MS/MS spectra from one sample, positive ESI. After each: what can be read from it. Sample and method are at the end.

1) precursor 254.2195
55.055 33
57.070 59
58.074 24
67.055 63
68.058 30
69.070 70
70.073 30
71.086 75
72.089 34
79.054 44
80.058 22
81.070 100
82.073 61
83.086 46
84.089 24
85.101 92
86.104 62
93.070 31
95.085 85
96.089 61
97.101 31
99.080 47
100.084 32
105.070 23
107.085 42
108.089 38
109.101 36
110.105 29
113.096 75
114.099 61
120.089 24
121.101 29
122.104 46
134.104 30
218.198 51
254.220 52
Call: Composition C16H29O2+; not identified further. Likely class: Fatty Acyls. The selected precursor is its M+1 isotope peak. Eluted at 6.4 min.

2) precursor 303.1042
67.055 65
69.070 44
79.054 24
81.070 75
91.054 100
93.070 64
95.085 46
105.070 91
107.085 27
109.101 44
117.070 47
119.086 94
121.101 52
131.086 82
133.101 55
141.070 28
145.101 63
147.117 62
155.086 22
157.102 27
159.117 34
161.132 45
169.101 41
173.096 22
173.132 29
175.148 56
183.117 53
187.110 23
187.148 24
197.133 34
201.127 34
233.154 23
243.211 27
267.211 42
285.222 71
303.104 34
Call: By mass alone: 173.132 C13H17+, 169.101 C13H13+, 161.132 C12H17+, 159.117 C12H15+, 147.117 C11H15+, 141.070 C11H9+, 119.086 C9H11+, 117.070 C9H9+, 109.101 C8H13+, 107.085 C8H11+, 105.070 C8H9+, 95.085 C7H11+, 93.070 C7H9+, 91.054 C7H7+, 81.070 C6H9+, 79.054 C6H7+, 69.070 C5H9+, 67.055 C5H7+. Commonly read as 91.054 (benzyl or tropylium), though other structures fit. Ranked ion formulas (unconfirmed): C17H19O3S+ (score 0.09, explains 90%). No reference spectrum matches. Eluted at 6.7 min.

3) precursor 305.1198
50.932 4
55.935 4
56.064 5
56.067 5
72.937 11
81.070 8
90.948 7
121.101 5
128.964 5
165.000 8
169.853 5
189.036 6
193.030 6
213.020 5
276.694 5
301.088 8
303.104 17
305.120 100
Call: By mass alone: 81.070 C6H9+. No formula scored well. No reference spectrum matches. Eluted at 6.9 min.

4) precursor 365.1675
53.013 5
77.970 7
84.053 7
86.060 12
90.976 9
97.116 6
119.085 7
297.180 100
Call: By mass alone: 119.085 C9H11+, 86.060 C4H8NO+. No formula scored well. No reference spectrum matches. Eluted at 7.3 min.

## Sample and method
Source given for the study: environmental samples
Acquired on: Q Exactive
Method: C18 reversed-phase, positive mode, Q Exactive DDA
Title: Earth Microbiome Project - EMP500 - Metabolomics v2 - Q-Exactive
Tags: Earth Microbiome Project, Sequencing, Soil, Sediment, Animal, Water
